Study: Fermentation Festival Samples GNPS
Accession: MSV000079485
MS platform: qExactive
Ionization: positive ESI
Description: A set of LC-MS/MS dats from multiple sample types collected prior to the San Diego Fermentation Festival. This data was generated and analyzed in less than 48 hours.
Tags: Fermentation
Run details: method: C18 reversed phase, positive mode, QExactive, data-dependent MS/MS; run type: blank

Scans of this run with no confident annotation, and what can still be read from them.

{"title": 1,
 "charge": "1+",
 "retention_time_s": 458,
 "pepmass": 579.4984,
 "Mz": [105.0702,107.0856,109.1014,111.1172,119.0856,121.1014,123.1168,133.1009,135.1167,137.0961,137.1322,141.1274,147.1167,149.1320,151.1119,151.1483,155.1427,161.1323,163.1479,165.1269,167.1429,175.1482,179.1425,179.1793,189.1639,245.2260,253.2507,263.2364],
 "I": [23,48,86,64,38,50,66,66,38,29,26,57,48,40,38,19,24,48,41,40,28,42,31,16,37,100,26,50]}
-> Small ions: 163.1479 C12H19+, 161.1323 C12H17+, 151.1483 C11H19+, 151.1119 C10H15O+, 149.1320 C11H17+, 147.1167 C11H15+, 141.1274 C9H17O+, 137.1322 C10H17+, 137.0961 C9H13O+, 135.1167 C10H15+, 133.1009 C10H13+, 123.1168 C9H15+, 119.0856 C9H11+, 111.1172 C8H15+, 109.1014 C8H13+, 107.0856 C8H11+, 105.0702 C8H9+. Formula: undetermined. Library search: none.

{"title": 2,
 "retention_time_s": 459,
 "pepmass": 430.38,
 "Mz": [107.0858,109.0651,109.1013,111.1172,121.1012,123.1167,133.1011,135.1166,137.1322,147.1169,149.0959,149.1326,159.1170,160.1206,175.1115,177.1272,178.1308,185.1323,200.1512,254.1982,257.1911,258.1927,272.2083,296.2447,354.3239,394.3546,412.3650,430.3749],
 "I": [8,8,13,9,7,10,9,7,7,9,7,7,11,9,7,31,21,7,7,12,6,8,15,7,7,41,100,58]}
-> Small ions: 159.1170 C12H15+, 149.1326 C11H17+, 147.1169 C11H15+, 137.1322 C10H17+, 135.1166 C10H15+, 133.1011 C10H13+, 123.1167 C9H15+, 111.1172 C8H15+, 109.1013 C8H13+, 109.0651 C7H9O+, 107.0858 C8H11+. Formula: undetermined. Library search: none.

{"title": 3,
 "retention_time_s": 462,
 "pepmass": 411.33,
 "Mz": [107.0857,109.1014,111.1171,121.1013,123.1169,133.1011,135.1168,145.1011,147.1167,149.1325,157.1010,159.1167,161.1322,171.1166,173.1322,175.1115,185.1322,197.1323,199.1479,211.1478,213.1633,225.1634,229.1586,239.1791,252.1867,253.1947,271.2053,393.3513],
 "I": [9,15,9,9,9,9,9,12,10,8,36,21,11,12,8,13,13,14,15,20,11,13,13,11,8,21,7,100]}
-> Small ions: 173.1322 C13H17+, 171.1166 C13H15+, 161.1322 C12H17+, 159.1167 C12H15+, 157.1010 C12H13+, 149.1325 C11H17+, 147.1167 C11H15+, 145.1011 C11H13+, 135.1168 C10H15+, 133.1011 C10H13+, 123.1169 C9H15+, 111.1171 C8H15+, 109.1014 C8H13+, 107.0857 C8H11+. Formula: undetermined. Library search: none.

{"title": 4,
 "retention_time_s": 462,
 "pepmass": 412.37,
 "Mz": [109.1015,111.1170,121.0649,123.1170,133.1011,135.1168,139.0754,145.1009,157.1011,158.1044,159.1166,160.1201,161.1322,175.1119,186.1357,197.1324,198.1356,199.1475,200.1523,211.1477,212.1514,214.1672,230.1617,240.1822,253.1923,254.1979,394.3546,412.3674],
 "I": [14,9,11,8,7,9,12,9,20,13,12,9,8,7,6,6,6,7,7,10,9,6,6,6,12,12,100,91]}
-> Small ions: 161.1322 C12H17+, 159.1166 C12H15+, 157.1011 C12H13+, 145.1009 C11H13+, 135.1168 C10H15+, 133.1011 C10H13+, 123.1170 C9H15+, 121.0649 C8H9O+, 111.1170 C8H15+, 109.1015 C8H13+. Formula: undetermined. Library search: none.

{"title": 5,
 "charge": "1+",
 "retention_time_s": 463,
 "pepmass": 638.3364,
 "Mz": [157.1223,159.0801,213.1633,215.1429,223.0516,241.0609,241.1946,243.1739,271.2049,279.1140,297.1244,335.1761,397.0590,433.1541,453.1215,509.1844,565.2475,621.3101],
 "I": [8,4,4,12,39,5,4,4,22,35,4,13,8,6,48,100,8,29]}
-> Small ions: 157.1223 C9H17O2+. Formula: undetermined. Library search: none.

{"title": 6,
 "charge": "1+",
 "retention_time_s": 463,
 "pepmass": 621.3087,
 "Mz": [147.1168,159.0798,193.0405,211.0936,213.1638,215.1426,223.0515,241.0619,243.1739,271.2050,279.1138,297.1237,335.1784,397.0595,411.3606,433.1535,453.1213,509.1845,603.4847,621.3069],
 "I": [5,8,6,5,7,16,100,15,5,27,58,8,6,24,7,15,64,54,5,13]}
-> Formula: undetermined. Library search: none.

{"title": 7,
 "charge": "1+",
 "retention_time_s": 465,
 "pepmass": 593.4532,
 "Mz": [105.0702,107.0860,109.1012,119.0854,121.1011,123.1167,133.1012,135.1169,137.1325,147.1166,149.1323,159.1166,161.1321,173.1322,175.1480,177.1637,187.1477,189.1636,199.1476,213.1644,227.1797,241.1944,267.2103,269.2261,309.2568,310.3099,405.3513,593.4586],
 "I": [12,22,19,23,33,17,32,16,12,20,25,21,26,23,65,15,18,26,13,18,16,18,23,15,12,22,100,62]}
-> Small ions: 173.1322 C13H17+, 161.1321 C12H17+, 159.1166 C12H15+, 149.1323 C11H17+, 147.1166 C11H15+, 137.1325 C10H17+, 135.1169 C10H15+, 133.1012 C10H13+, 123.1167 C9H15+, 119.0854 C9H11+, 109.1012 C8H13+, 107.0860 C8H11+, 105.0702 C8H9+. Formula: undetermined. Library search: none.

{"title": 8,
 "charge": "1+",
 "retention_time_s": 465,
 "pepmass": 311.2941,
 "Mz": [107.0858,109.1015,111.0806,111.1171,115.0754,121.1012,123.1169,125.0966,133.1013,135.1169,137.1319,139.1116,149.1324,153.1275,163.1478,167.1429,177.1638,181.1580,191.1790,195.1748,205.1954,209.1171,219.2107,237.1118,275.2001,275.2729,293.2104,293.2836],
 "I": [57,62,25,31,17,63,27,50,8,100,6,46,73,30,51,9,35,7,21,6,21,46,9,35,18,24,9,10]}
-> Small ions: 153.1275 C10H17O+, 137.1319 C10H17+, 125.0966 C8H13O+, 123.1169 C9H15+, 115.0754 C6H11O2+, 111.1171 C8H15+, 111.0806 C7H11O+, 109.1015 C8H13+, 107.0858 C8H11+. Formula: undetermined. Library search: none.

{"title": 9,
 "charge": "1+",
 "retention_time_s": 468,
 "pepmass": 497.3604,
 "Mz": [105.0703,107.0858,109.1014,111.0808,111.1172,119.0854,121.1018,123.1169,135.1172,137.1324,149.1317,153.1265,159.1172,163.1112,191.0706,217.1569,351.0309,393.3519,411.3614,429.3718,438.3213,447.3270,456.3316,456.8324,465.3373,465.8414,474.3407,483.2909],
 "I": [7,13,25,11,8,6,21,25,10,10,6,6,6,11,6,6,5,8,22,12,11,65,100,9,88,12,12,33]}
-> Small ions: 159.1172 C12H15+, 149.1317 C11H17+, 137.1324 C10H17+, 135.1172 C10H15+, 123.1169 C9H15+, 119.0854 C9H11+, 111.1172 C8H15+, 111.0808 C7H11O+, 109.1014 C8H13+, 107.0858 C8H11+, 105.0703 C8H9+. Formula: undetermined. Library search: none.

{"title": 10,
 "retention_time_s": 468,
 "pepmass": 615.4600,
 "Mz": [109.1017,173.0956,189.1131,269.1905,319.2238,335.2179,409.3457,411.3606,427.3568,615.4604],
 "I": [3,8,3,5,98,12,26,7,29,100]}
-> Formula: undetermined. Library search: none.

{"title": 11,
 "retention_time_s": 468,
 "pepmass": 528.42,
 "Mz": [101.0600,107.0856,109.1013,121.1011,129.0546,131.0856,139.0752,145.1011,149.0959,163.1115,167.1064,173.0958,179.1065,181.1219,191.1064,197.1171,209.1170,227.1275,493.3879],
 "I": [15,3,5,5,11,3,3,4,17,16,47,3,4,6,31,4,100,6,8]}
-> Small ions: 129.0546 C6H9O3+, 109.1013 C8H13+, 101.0600 C5H9O2+. Formula: undetermined. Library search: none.

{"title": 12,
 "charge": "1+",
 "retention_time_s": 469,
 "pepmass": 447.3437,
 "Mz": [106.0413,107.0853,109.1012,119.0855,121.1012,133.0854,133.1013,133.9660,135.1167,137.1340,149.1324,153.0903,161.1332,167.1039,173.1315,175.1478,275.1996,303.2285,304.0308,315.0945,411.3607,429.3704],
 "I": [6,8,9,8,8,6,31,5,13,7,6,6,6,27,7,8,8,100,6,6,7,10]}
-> Small ions: 173.1315 C13H17+, 161.1332 C12H17+, 149.1324 C11H17+, 135.1167 C10H15+, 133.1013 C10H13+, 119.0855 C9H11+, 109.1012 C8H13+, 107.0853 C8H11+. Formula: undetermined. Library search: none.

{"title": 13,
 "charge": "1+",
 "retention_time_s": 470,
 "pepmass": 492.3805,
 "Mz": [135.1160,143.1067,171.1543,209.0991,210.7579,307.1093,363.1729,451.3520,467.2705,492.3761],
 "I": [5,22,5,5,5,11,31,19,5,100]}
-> Small ions: 143.1067 C8H15O2+, 135.1160 C10H15+. Formula: undetermined. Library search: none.

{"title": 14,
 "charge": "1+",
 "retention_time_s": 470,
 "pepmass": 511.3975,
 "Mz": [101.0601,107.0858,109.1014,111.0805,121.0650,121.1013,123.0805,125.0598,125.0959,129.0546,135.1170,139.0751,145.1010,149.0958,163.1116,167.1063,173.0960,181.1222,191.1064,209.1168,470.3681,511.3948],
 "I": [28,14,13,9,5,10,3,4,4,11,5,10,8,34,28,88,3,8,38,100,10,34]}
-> Small ions: 145.1010 C11H13+, 135.1170 C10H15+, 129.0546 C6H9O3+, 121.0650 C8H9O+, 111.0805 C7H11O+, 109.1014 C8H13+, 107.0858 C8H11+, 101.0601 C5H9O2+. Formula: undetermined. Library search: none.

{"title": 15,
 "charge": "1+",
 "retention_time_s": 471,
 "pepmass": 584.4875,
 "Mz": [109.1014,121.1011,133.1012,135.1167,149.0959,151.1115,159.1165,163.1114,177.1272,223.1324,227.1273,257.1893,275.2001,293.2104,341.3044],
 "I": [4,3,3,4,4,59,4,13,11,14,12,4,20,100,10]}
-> Formula: undetermined. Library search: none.
